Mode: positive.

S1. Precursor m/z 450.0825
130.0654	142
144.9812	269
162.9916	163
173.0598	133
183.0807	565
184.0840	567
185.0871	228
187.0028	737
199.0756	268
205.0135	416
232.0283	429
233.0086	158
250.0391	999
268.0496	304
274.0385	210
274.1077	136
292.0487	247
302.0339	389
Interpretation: Reads as calcium adduct ion (CaC17H23O10Na+). (p = 0.56). CE 40.

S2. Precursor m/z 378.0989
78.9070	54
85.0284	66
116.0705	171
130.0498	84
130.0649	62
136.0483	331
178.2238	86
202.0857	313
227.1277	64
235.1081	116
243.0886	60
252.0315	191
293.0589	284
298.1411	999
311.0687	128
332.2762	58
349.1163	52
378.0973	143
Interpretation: Losses from the precursor: SO3 to 298.1411. By mass alone: 130.0649 C9H8N+, 130.0498 C5H8NO3+, 116.0705 C5H10NO2+, 85.0284 C4H5O2+. CE 25.

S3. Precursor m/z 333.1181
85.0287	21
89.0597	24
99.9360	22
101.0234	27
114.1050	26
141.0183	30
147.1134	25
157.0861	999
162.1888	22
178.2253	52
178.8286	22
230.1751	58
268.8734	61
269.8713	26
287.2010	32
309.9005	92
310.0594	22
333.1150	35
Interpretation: C14H21O9+; most likely C14H20O9 as [M+H]+. No structure assigned. (p = 0.71). CE 20.
Peak formulas, by exact mass: 157.0861 C8H13O3+; 333.1150 precursor

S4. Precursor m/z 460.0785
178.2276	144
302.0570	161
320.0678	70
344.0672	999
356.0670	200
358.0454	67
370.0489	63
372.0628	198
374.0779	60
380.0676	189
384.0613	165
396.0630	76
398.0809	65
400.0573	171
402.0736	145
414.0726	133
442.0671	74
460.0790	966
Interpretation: Losses from the precursor: CH2O2 to 414.0726, C2H4O2 to 400.0573. Tentative formulas, best first: C23H14N3O8+ 0.74. The first would be C23H13N3O8 as [M+H]+. If C23H14N3O8+: peaks explained: 442.0671 C23H12N3O7+, 414.0726 C22H12N3O6+, 402.0736 C21H12N3O6+, 374.0779 C20H12N3O5+, 344.0672 C19H10N3O4+, 320.0678 C17H10N3O4+. CE 15.

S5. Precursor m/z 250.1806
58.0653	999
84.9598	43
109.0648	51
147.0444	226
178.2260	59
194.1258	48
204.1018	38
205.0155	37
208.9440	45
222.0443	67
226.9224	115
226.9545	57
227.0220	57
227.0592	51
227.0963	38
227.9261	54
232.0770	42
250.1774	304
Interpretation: [M+H]+ of C15H23NO2; best candidate, uncertain: N,O-Desmethyltramadol, CN(C)CC1CCCCC1(O)c1cccc(O)c1. (p = 0.68). CE 20.
Possible structures for C15H23NO2 [M+H]+ (probability): 0.68 N,O-Desmethyltramadol, CN(C)CC1CCCCC1(O)c1cccc(O)c1; 0.32 other
Peak formulas, by exact mass: 58.0653 C3H8N+; 109.0648 C7H9O+

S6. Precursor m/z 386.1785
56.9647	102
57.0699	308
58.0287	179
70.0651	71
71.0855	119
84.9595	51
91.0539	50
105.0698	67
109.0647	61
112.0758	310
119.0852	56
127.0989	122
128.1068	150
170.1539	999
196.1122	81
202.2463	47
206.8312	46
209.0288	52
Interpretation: Tentative composition C16H29NNaO8+. A better scan would help confirm this. (p = 0.87). CE 60.
Peak formulas, by exact mass: 57.0699 C4H9+; 58.0287 C2H4NO+; 70.0651 C4H8N+; 71.0855 C5H11+; 91.0539 C7H7+; 105.0698 C8H9+; 109.0647 C7H9O+; 112.0758 C6H10NO+; 119.0852 C9H11+; 128.1068 C7H14NO+; 170.1539 C10H20NO+; 196.1122 C14H14N+; 209.0288 C6H9O8+

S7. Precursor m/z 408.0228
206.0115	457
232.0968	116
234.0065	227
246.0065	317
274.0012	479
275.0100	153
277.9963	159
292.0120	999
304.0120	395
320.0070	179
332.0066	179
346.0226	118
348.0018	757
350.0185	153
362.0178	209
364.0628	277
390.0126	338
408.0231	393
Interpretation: Losses from the precursor: H2O to 390.0126, CH2O2 to 362.0178, C2H4O2 to 348.0018. Tentative formulas, best first: C15H11N3O9P+ 0.25. CE 15.

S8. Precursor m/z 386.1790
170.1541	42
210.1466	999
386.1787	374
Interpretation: Tentative composition C16H29NNaO8+. (p = 0.64). CE 25.
Peak formulas, by exact mass: 170.1541 C10H20NO+; 210.1466 C10H21NNaO2+; 386.1787 precursor

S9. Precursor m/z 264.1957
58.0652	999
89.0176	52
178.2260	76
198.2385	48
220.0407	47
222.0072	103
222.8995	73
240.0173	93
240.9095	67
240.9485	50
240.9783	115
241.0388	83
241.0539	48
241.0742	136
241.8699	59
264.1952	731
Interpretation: Tentatively Tramadol, COc1cccc(C2(O)CCCCC2CN(C)C)c1 or a related isomer (C16H25NO2, [M+H]+). A better scan would help confirm this. (p = 0.58). CE 15.
Possible structures for C16H25NO2 [M+H]+ (probability): 0.41 Tramadol, COc1cccc(C2(O)CCCCC2CN(C)C)c1; 0.13 Desvenlafaxine, CN(C)CC(c1ccc(O)cc1)C1(O)CCCCC1; 0.04 CC1CCCC(CN(C)C)C1(O)c1cccc(O)c1; 0.03 CC1CCC(CN(C)C)C(O)(c2cccc(O)c2)C1; 0.39 other
Peak formulas, by exact mass: 58.0652 C3H8N+; 264.1952 precursor

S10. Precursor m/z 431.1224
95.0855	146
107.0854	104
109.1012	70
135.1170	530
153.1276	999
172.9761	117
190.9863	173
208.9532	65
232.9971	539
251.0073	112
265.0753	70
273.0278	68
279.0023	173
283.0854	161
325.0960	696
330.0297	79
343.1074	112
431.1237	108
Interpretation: By mass alone: 153.1276 C10H17O+, 135.1170 C10H15+, 109.1012 C8H13+, 107.0854 C8H11+, 95.0855 C7H11+. CE 20.

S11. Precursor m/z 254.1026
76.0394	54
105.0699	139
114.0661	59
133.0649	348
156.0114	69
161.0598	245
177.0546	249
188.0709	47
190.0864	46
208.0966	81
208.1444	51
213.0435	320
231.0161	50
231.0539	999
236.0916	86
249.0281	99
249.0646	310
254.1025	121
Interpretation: Tentative composition C12H16NO5+. CE 20.

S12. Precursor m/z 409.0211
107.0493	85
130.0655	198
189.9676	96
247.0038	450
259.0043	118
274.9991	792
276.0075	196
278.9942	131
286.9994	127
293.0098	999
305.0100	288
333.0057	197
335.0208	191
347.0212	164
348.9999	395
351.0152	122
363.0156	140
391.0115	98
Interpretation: Losses from the precursor: CH2O2 to 363.0156, C2H4O2 to 348.9999, C2H2O3 to 335.0208. By mass alone: 130.0655 C9H8N+, 107.0493 C7H7O+. Tentative formulas, best first: C14H15Cl2N2O8+ 0.31. CE 20.

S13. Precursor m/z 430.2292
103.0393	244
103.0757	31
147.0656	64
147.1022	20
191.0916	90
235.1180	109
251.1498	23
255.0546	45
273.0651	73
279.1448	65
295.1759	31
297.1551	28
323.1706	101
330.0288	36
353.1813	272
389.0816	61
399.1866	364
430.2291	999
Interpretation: Tentative composition C17H36NO11+. (p = 0.56). CE 15.
Peak formulas, by exact mass: 103.0393 C4H7O3+; 103.0757 C5H11O2+; 147.0656 C6H11O4+; 147.1022 C7H15O3+; 191.0916 C8H15O5+; 235.1180 C10H19O6+; 251.1498 C11H23O6+; 279.1448 C12H23O7+; 295.1759 C13H27O7+; 297.1551 C12H25O8+; 323.1706 C14H27O8+; 353.1813 C15H29O9+ loss of C2H7NO2; 399.1866 C16H31O11+ loss of CH5N; 430.2291 precursor

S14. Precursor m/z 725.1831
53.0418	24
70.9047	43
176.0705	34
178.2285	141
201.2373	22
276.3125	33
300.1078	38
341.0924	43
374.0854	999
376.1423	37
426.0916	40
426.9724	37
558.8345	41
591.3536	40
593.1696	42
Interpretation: Tentative composition C32H34N2NaO16+. A better scan would help confirm this. (p = 0.83). CE 10.
Peak formulas, by exact mass: 341.0924 C21H13N2O3+; 374.0854 C16H17NNaO8+

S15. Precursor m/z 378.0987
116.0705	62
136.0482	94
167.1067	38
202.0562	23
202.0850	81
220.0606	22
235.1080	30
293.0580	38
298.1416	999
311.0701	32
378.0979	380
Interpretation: Losses from the precursor: SO3 to 298.1416. By mass alone: 116.0705 C5H10NO2+. CE 20.

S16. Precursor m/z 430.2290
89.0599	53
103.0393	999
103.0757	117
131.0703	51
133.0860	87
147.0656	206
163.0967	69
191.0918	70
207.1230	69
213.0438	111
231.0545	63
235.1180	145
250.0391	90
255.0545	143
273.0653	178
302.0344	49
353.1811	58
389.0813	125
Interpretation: Tentatively COC(=O)COCCOCCOCCOCCOCCOCCOCC(=O)O or a related isomer (C17H32O11, [M+NH4]+). (p = 0.51). CE 25.
Possible structures for C17H32O11 [M+NH4]+ (probability): 0.16 COC(=O)COCCOCCOCCOCCOCCOCCOCC(=O)O; 0.84 other
Peak formulas, by exact mass: 89.0599 C4H9O2+; 103.0393 C4H7O3+; 103.0757 C5H11O2+; 131.0703 C6H11O3+; 133.0860 C6H13O3+; 147.0656 C6H11O4+; 163.0967 C7H15O4+; 191.0918 C8H15O5+; 207.1230 C9H19O5+; 235.1180 C10H19O6+; 353.1811 C15H29O9+ loss of C2H7NO2

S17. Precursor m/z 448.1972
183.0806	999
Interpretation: Tentative composition C23H30NO8+. (p = 0.88). CE 40.
Peak formulas, by exact mass: 183.0806 C13H11O+

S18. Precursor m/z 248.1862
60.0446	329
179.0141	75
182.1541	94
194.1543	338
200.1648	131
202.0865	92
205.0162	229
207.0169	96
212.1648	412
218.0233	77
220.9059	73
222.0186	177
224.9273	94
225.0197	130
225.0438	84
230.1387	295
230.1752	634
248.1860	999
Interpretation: C12H26NO4+; most likely C12H25NO4 as [M+H]+. No structure assigned. (p = 0.80). CE 20.
Possible structures for C12H25NO4 [M+H]+ (probability): 0.29 2-hexyl-6-(hydroxymethyl)piperidine-3,4,5-triol, CCCCCCC1NC(CO)C(O)C(O)C1O; 0.18 CCCCCCC(O)C1NC(CO)C(O)C1O; 0.05 1-hexyl-2-(hydroxymethyl)piperidine-3,4,5-triol, CCCCCCN1CC(O)C(O)C(O)C1CO; 0.48 other
Peak formulas, by exact mass: 60.0446 C2H6NO+; 182.1541 C11H20NO+ loss of CH6O3; 194.1543 C12H20NO+ loss of 3 H2O; 200.1648 C11H22NO2+ loss of CH4O2; 212.1648 C12H22NO2+ loss of 2 H2O; 230.1752 C12H24NO3+ loss of H2O; 248.1860 precursor

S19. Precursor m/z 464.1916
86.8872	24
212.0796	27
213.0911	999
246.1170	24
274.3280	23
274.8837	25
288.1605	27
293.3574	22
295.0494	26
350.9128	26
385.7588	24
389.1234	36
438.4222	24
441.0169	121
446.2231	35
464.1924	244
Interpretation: Tentative formulas, best first: C23H30NO9+ 0.19. CE 10.

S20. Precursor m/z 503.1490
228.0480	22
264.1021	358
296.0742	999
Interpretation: Tentative formulas, best first: C24H27N2O8S+ 0.71. If C24H27N2O8S+: main product ions: 296.0742 C17H14NO2S+, 264.1021 C17H14NO2+. CE 40.

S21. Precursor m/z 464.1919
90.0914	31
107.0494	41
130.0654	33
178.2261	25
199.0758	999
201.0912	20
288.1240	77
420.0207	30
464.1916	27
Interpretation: Tentative formulas, best first: C23H30NO9+ 0.81. If C23H30NO9+: fragment formulas: 288.1240 C16H18NO4+, 199.0758 C13H11O2+, 107.0494 C7H7O+. CE 25.

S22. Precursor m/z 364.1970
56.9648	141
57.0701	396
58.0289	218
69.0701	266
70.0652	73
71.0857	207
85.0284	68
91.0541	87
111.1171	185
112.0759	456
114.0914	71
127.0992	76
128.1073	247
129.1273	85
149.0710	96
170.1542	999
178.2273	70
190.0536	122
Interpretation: C16H30NO8+; most likely C16H29NO8 as [M+H]+. No structure assigned. (p = 0.86). CE 60.
Peak formulas, by exact mass: 57.0701 C4H9+; 58.0289 C2H4NO+; 69.0701 C5H9+; 70.0652 C4H8N+; 71.0857 C5H11+; 85.0284 C4H5O2+; 91.0541 C7H7+; 111.1171 C8H15+; 112.0759 C6H10NO+; 114.0914 C6H12NO+; 128.1073 C7H14NO+; 129.1273 C8H17O+; 170.1542 C10H20NO+

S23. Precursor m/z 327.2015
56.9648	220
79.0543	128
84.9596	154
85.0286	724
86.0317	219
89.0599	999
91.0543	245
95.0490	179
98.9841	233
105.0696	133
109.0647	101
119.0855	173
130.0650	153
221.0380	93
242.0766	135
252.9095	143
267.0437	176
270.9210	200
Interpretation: [M+H]+ of C14H30O8; best candidate, uncertain: heptaethylene glycol, OCCOCCOCCOCCOCCOCCOCCO. (p = 0.62). CE 60.
Possible structures for C14H30O8 [M+H]+ (probability): 0.62 heptaethylene glycol, OCCOCCOCCOCCOCCOCCOCCO; 0.38 other
Peak formulas, by exact mass: 79.0543 C6H7+; 85.0286 C4H5O2+; 89.0599 C4H9O2+; 91.0543 C7H7+; 95.0490 C6H7O+; 105.0696 C8H9+; 109.0647 C7H9O+; 119.0855 C9H11+

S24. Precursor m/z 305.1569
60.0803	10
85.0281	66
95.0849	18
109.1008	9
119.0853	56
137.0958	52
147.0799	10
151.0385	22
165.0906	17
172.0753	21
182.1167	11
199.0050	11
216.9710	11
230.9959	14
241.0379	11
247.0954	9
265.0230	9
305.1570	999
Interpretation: [M+Na]+ of C12H26O7, probably Hexaethylene glycol, OCCOCCOCCOCCOCCOCCO. Likely class: Organooxygen compounds. This ion alone may not settle the call. (p = 0.83). CE 25.
Peak formulas, by exact mass: 85.0281 C4H5O2+; 95.0849 C7H11+; 109.1008 C8H13+; 119.0853 C9H11+; 137.0958 C9H13O+; 147.0799 C10H11O+; 165.0906 C10H13O2+; 305.1570 precursor

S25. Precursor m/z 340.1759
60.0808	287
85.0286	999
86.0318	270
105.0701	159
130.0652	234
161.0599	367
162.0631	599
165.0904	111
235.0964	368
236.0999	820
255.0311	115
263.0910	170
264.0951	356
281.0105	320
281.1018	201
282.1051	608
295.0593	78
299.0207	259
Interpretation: C17H26NO6+; most likely C17H25NO6 as [M+H]+. No structure assigned. Some main peaks are unassigned, so the spectrum may be mixed. CE 15.

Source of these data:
Organism listed for the study: Homo sapiens
Data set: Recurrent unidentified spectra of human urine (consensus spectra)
